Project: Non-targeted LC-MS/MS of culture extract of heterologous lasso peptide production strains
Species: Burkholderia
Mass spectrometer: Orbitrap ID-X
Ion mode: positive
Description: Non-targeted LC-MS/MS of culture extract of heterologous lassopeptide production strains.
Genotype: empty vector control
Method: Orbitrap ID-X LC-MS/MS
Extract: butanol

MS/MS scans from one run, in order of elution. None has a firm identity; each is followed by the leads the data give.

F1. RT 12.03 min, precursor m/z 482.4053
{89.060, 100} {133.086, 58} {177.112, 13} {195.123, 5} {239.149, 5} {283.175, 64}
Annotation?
Ion C25H56NO7+, likely [M+NH4]+ of C25H52O7; structure open. Likely class: Organooxygen compounds.
Candidates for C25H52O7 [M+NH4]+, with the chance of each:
  CCCCCCCCCCCCCOCCOCCOCCOCCOCCOCCO, p=27%
  CCCCCCCCCCCC(C)OCCOCCOCCOCCOCCOCCO (in silico), p=8%
  other, p=65%

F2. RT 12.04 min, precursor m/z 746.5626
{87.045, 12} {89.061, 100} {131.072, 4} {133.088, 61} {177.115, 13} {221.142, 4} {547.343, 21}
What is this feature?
Tentative composition C37H80NO13+.

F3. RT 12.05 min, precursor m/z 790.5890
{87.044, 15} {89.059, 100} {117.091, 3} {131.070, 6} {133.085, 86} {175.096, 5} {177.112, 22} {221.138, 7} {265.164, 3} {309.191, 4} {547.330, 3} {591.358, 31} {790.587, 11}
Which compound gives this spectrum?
Ion C39H84NO14+, likely [M+NH4]+ of C39H80O14; structure open. Likely class: Organooxygen compounds.
Candidates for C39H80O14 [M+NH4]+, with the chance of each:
  CCCCCCCCCCCCCOCCOCCOCCOCCOCCOCCOCCOCCOCCOCCOCCOCCOCCO, p=30%
  CCCCCCCCCCCC(C)OCCOCCOCCOCCOCCOCCOCCOCCOCCOCCOCCOCCOCCO (in silico), p=4%
  CC(C)CCCCCCCCCCOCCOCCOCCOCCOCCOCCOCCOCCOCCOCCOCCOCCOCCO, p=4%
  other, p=62%

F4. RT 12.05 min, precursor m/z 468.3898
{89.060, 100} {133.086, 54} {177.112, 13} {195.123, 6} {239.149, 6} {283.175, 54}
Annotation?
Ion C24H54NO7+, likely [M+NH4]+ of C24H50O7; structure open. Likely class: Organooxygen compounds.
Candidates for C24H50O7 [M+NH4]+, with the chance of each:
  Hexaethylene glycol monododecyl ether, CCCCCCCCCCCCOCCOCCOCCOCCOCCOCCO, p=38%
  CCCCCCCCCCC(C)OCCOCCOCCOCCOCCOCCO (in silico), p=5%
  other, p=57%

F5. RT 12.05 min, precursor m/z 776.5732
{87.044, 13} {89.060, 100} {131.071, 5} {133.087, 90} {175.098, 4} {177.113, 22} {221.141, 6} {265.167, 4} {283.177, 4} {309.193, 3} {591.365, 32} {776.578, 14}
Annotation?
Tentative composition C38H82NO14+. The call may need more than this one scan.
Candidates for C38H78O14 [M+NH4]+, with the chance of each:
  CCCCCCCCCCCCOCCOCCOCCOCCOCCOCCOCCOCCOCCOCCOCCOCCOCCO, p=23%
  other, p=77%

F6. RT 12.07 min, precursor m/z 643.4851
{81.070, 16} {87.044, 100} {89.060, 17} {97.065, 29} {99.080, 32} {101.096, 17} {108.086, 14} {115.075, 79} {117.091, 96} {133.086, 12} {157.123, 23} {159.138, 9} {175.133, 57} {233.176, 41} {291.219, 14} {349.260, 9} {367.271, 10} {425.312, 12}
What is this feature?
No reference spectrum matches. No formula scored well. Low-mass fragments fit 117.091 C6H13O2+, 115.075 C6H11O2+, 99.080 C6H11O+, 97.065 C6H9O+, 87.044 C4H7O2+.

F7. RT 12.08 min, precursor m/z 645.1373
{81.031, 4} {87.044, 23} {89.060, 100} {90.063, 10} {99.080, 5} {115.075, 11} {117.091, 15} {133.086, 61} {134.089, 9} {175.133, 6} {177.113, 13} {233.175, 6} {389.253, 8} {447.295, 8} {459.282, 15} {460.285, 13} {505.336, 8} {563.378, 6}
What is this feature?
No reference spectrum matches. Candidate ion formulas, none certain: C19H33O24+ (score 0.47, explains 59%). Low-mass fragments fit 133.086 C6H13O3+, 117.091 C6H13O2+, 115.075 C6H11O2+, 89.060 C4H9O2+, 87.044 C4H7O2+. Commonly read as 133.086 (polyethylene glycol unit), 89.060 (polyethylene glycol unit), though other structures fit.

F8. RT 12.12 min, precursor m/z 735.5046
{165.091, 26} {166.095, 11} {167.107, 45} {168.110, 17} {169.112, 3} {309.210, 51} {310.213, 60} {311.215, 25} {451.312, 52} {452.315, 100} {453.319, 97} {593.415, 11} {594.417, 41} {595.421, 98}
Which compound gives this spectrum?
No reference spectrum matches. No formula scored well. Low-mass fragments fit 167.107 C10H15O2+, 165.091 C10H13O2+.

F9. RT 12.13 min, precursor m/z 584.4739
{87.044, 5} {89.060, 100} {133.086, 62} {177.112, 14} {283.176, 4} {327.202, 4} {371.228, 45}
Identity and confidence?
Tentatively CCCCCCCCCCCCCCOCCOCCOCCOCCOCCOCCOCCOCCO or a related isomer (C30H62O9, [M+NH4]+). Likely class: Organooxygen compounds.
Candidates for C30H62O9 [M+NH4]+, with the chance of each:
  CCCCCCCCCCCCCCOCCOCCOCCOCCOCCOCCOCCOCCO, p=60%
  other, p=40%

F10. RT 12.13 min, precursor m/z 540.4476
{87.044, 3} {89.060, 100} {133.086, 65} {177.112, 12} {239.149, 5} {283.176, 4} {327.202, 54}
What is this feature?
Tentatively CCCCCCCCCCCCCCOCCOCCOCCOCCOCCOCCOCCO or a related isomer (C28H58O8, [M+NH4]+).
Candidates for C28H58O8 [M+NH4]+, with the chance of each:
  CCCCCCCCCCCCCCOCCOCCOCCOCCOCCOCCOCCO, p=61%
  other, p=39%

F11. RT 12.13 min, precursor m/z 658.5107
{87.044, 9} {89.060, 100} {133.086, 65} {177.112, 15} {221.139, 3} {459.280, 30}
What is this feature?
Ion C33H72NO11+, likely [M+NH4]+ of C33H68O11; structure open. Likely class: Organooxygen compounds.
Candidates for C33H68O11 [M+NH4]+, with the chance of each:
  C13-Alcohol-10-ethoxylate, CCCCCCCCCCCCCOCCOCCOCCOCCOCCOCCOCCOCCOCCOCCO, p=23%
  CCCCCCCCCCCC(C)OCCOCCOCCOCCOCCOCCOCCOCCOCCOCCO, p=20%
  CC(C)CCCCCCCCCCOCCOCCOCCOCCOCCOCCOCCOCCOCCOCCO, p=5%
  other, p=52%

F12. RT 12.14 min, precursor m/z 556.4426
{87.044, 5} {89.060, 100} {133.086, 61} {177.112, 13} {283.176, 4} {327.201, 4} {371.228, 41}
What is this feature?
Likely Octaethylene glycol monododecyl ether, CCCCCCCCCCCCOCCOCCOCCOCCOCCOCCOCCOCCO or a close isomer (C28H58O9, [M+NH4]+). Likely class: Organooxygen compounds.
Candidates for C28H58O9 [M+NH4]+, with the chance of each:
  Octaethylene glycol monododecyl ether, CCCCCCCCCCCCOCCOCCOCCOCCOCCOCCOCCOCCO, p=71%
  other, p=29%

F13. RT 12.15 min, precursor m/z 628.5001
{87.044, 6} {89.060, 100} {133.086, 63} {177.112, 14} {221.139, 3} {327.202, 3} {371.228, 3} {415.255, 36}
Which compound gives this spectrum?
Tentatively CCCCCCCCCCCCCCOCCOCCOCCOCCOCCOCCOCCOCCOCCO or a related isomer (C32H66O10, [M+NH4]+). Likely class: Organooxygen compounds.
Candidates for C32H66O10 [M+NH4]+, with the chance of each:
  CCCCCCCCCCCCCCOCCOCCOCCOCCOCCOCCOCCOCCOCCO, p=66%
  other, p=34%

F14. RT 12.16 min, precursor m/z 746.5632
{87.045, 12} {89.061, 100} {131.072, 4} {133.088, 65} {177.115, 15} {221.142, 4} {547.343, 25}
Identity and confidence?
Tentative composition C37H80NO13+.

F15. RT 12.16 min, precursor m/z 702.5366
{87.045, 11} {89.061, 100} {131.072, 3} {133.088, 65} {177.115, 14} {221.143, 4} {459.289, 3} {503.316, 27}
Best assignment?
Tentative composition C35H76NO12+.
